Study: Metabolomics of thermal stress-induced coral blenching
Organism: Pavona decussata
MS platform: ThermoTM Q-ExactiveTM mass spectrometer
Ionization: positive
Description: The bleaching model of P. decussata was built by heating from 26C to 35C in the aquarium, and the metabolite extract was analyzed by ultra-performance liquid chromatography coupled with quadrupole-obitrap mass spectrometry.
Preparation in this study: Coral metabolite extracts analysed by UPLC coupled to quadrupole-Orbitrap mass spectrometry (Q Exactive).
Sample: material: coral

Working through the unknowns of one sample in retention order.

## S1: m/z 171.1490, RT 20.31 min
55.0549[25] = C4H7+ (C5H12N2O lost)
66.0814[32]
66.0852[12]
69.0704[61] = C5H9+ (C4H10N2O lost)
71.0497[12]
72.0449[270] = C3H6NO+ (C6H13N lost)
83.0859[81] = C6H11+ (C3H8N2O lost)
84.9601[143]
89.0713[517] = C3H9N2O+ (C6H10 lost)
90.0746[11]
97.1016[17]
102.9705[37]
111.9685[11]
120.9808[16]
125.1326[19]
135.1165[13]
153.1277[11]
171.1492[999] = C9H19N2O+ precursor
Interpretation: Tentatively 3-Cyclohexyl-1,1-dimethylurea, CN(C)C(=O)NC1CCCCC1 (C9H18N2O, [M+H]+). (p = 0.62).
Possible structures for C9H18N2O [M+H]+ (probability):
0.62 3-Cyclohexyl-1,1-dimethylurea, CN(C)C(=O)NC1CCCCC1
0.38 something else

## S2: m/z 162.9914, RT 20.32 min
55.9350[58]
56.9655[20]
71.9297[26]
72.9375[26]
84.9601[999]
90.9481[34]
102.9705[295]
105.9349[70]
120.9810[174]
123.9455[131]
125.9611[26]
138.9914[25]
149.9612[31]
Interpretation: Likely inorganic or metal-containing ion. (p = 0.80)

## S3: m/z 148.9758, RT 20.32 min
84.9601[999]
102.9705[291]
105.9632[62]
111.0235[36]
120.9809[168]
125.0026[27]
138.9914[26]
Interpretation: Losses from the precursor: CO to 120.9809, CH2O2 to 102.9705, CH2O2 + H2O to 84.9601. No confident formula. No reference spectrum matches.

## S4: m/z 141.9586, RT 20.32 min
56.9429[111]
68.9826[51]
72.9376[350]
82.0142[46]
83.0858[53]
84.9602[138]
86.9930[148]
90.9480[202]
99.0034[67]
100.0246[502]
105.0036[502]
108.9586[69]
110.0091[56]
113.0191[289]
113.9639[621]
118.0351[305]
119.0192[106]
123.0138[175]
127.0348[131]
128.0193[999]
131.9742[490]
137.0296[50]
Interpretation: Reads as iron adduct ion (FeC3H4NO2+). (p = 0.93)

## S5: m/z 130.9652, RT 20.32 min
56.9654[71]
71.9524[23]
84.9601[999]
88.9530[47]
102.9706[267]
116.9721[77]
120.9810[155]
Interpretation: Likely inorganic or metal-containing ion. (p = 0.80)

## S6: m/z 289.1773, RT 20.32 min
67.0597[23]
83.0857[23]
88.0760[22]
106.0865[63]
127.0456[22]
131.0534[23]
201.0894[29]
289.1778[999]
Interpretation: Ion formula C16H26NaO3+; adduct and structure open. This ion alone may not settle the call.

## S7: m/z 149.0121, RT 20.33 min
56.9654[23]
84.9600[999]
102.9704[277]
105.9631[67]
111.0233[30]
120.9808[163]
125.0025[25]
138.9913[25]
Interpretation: Reads as calcium adduct ion (CaC3H9O4+). (p = 0.72)

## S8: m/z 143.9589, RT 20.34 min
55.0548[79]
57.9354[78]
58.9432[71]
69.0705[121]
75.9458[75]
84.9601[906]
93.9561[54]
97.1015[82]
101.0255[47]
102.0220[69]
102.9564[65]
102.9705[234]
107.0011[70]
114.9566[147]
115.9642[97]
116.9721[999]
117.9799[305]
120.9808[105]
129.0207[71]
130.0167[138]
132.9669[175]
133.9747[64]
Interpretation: Likely inorganic or metal-containing ion. (p = 0.80)
